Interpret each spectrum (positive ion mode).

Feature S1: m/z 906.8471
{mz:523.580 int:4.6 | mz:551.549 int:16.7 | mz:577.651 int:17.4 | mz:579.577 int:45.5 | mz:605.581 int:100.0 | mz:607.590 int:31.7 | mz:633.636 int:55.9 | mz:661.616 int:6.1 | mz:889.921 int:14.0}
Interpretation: Ion formula C57H112NO6+; adduct and structure open. This scan alone may not settle the call. It comes off at 72.0 min.

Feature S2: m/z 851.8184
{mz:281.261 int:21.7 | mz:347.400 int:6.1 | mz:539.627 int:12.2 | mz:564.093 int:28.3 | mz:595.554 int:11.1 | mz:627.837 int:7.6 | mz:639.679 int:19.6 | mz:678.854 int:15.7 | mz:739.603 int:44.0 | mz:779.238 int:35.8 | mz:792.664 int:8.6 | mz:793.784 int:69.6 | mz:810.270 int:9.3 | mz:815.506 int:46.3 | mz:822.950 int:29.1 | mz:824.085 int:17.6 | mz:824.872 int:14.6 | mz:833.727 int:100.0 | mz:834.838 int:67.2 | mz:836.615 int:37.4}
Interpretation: Tentative composition C53H107N2O5+. Another ion of the same compound would help confirm this. It comes off at 72.0 min.

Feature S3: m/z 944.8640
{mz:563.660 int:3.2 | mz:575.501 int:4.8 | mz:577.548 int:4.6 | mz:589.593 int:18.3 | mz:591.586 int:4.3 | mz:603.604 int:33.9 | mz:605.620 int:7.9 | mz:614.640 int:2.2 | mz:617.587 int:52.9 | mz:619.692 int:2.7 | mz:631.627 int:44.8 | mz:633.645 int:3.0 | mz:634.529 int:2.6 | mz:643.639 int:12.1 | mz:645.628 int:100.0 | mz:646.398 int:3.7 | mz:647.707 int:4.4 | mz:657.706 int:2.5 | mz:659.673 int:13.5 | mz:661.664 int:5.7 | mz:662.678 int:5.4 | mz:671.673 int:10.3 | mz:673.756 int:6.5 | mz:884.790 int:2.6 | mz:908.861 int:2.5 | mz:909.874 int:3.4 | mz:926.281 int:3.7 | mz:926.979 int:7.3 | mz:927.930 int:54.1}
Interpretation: Tentative composition C60H114NO6+. It comes off at 71.8 min.

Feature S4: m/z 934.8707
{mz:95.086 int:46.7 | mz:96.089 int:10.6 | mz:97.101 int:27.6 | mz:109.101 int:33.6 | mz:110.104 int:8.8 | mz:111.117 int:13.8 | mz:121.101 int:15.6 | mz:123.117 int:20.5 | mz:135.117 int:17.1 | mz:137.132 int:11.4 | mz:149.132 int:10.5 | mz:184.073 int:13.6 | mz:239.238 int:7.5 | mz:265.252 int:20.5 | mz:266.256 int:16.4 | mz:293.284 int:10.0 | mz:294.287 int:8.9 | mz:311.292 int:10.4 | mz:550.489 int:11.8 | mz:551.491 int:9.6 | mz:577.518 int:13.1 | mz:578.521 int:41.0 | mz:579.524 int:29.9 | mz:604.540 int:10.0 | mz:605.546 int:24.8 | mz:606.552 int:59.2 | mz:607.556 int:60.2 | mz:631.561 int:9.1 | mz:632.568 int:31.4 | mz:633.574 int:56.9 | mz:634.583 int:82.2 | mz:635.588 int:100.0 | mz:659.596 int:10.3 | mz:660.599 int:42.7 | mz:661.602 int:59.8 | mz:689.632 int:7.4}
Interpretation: Tentative composition C59H114NO6+. What was isolated is the M+2 isotope of that ion. It comes off at 72.1 min.

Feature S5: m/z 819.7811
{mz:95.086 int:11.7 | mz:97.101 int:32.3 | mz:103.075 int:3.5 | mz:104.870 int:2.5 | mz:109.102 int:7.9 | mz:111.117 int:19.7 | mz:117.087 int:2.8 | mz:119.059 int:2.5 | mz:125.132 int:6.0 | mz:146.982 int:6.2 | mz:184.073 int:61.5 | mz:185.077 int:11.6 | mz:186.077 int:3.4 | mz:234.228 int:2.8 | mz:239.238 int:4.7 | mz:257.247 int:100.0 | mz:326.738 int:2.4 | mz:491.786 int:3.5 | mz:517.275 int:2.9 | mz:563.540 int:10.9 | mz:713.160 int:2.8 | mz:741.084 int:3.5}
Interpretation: Small ions: 125.132 C9H17+, 111.117 C8H15+, 109.102 C8H13+, 97.101 C7H13+, 95.086 C7H11+. It comes off at 71.9 min.

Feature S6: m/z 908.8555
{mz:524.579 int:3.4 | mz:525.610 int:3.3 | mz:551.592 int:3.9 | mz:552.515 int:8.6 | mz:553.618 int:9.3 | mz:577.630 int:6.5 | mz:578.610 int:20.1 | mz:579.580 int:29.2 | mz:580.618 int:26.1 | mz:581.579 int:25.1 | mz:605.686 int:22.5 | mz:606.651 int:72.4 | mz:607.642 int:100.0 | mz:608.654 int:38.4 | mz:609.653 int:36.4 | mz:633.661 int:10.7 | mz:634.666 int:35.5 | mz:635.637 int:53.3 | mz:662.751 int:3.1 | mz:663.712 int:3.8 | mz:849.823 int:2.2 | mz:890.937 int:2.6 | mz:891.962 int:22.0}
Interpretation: Ion formula C57H112NO6+; adduct and structure open. What was isolated is the M+2 isotope of that ion. It comes off at 72.1 min.

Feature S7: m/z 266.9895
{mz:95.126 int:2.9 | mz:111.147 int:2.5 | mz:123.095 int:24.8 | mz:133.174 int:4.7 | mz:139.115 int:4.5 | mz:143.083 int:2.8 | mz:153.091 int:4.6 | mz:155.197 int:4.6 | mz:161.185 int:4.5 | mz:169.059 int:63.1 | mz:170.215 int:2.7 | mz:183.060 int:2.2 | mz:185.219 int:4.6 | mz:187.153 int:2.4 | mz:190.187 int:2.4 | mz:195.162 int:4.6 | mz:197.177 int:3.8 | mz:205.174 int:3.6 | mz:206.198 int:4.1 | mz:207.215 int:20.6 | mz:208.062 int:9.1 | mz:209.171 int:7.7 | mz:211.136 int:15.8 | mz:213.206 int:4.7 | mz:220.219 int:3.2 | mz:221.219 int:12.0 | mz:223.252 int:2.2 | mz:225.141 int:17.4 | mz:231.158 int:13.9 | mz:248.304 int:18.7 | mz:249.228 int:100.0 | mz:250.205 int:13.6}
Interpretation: Reads as inorganic or metal-containing ion. This scan alone may not settle the call. Estimated probability 0.78. It comes off at 71.6 min.

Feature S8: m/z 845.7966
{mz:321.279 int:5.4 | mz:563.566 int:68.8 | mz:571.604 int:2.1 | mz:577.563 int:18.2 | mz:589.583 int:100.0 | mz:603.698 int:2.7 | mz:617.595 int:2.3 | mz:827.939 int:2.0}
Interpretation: Tentative composition C55H105O5+. This scan alone may not settle the call. Much of the strong signal is not assigned to this ion. It comes off at 71.9 min.

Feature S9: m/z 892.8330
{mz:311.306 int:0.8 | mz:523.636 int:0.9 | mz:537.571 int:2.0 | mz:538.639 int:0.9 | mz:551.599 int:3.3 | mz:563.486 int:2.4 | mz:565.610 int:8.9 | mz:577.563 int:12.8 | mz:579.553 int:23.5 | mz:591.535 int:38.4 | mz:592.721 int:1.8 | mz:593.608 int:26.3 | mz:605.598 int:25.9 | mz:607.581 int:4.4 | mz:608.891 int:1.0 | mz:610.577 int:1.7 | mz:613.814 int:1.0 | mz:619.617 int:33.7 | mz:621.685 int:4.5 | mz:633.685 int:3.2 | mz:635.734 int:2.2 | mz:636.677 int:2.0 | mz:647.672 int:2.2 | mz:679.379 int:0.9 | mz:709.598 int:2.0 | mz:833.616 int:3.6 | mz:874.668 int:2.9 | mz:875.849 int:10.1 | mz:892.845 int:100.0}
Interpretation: Tentative composition C56H110NO6+. It comes off at 71.8 min.

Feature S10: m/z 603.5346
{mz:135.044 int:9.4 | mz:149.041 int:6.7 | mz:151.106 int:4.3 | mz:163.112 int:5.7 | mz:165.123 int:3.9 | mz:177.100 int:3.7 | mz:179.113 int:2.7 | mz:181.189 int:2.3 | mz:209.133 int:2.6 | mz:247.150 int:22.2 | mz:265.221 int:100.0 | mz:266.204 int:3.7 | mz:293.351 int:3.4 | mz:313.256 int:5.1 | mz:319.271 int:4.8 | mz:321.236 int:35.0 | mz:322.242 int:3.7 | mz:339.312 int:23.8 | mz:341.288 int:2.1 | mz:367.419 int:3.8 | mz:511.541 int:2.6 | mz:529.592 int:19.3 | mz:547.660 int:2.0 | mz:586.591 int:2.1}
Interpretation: Tentative composition C39H71O4+. It comes off at 71.9 min.

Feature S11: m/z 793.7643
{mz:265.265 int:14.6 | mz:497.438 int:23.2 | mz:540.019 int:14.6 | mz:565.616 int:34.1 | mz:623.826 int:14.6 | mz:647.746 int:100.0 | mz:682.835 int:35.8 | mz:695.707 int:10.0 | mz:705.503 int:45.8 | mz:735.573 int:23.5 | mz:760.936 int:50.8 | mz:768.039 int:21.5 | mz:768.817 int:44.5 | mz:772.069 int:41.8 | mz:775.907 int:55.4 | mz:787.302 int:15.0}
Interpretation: Tentative composition C51H101O5+. Another ion of the same compound would help confirm this. It comes off at 72.0 min.

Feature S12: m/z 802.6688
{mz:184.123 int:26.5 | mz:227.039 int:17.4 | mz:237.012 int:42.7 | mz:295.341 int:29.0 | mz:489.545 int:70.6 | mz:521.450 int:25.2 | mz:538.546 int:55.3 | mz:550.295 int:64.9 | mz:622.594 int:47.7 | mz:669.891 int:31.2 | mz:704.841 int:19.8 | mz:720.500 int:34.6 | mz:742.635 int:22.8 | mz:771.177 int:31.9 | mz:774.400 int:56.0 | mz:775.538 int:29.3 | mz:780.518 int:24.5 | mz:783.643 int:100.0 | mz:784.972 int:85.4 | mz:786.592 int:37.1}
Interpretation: Ion formula C46H93NO7P+; adduct and structure open. This scan alone may not settle the call. It comes off at 71.8 min.

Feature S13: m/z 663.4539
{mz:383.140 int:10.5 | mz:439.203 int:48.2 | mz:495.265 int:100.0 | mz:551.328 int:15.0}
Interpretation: [M+H]+ of C42H63O4P; probably Tris(2,4-di-tert-butylphenyl)phosphate, CC(C)(C)c1ccc(OP(=O)(Oc2ccc(C(C)(C)C)cc2C(C)(C)C)Oc2ccc(C(C)(C)C)cc2C(C)(C)C)c(C(C)(C)C)c1 or a near isomer. Likely class: Organic phosphoric acids and derivatives. Estimated probability 0.83. It comes off at 72.1 min.
Peaks:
383.140: C22H24O4P+
439.203: C26H32O4P+
495.265: C30H40O4P+
551.328: C34H48O4P+
Ranked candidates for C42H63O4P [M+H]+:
43% Tris(2,4-di-tert-butylphenyl)phosphate, CC(C)(C)c1ccc(OP(=O)(Oc2ccc(C(C)(C)C)cc2C(C)(C)C)Oc2ccc(C(C)(C)C)cc2C(C)(C)C)c(C(C)(C)C)c1
3% tris(3,5-ditert-butylphenyl) phosphate, CC(C)(C)c1cc(OP(=O)(Oc2cc(C(C)(C)C)cc(C(C)(C)C)c2)Oc2cc(C(C)(C)C)cc(C(C)(C)C)c2)cc(C(C)(C)C)c1
54% not listed

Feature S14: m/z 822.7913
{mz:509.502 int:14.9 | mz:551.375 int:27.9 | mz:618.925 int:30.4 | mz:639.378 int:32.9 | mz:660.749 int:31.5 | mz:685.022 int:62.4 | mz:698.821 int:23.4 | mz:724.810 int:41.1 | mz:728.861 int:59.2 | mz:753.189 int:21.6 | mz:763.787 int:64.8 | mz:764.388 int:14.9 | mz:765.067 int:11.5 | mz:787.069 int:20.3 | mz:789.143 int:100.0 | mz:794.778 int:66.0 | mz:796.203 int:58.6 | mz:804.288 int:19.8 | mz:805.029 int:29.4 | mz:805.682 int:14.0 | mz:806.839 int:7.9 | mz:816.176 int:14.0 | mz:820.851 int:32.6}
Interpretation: Tentative composition C52H104NO5+. This scan alone may not settle the call. It comes off at 71.6 min.

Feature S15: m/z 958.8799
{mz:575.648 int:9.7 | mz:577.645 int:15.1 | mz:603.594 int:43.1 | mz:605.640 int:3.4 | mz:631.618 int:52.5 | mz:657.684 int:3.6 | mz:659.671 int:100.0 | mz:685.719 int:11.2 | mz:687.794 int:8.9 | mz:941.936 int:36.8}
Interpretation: Ion formula C61H116NO6+; adduct and structure open. Likely class: Glycerolipids. This scan alone may not settle the call. Estimated probability 0.98. It comes off at 72.1 min.
Peaks:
575.648: C41H83+
659.671: C45H87O2+
685.719: C48H93O+

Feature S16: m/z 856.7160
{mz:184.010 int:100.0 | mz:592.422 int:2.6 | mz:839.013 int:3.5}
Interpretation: Tentative composition C50H99NO7P+. This scan alone may not settle the call. Much of the strong signal is not assigned to this ion. It comes off at 72.1 min.

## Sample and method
Sample origin: Homo sapiens
Mass spectrometer: LTQ Orbitrap Velos
Method: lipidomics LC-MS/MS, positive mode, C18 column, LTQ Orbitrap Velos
Material: cultured lung cells, lipid extract
Treatment: mock infection
Extract: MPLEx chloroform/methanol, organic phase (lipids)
Strain: Calu-3
Time: 0 h
Title: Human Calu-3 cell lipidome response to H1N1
Tags: omics, lipidomics, H7N9
Repository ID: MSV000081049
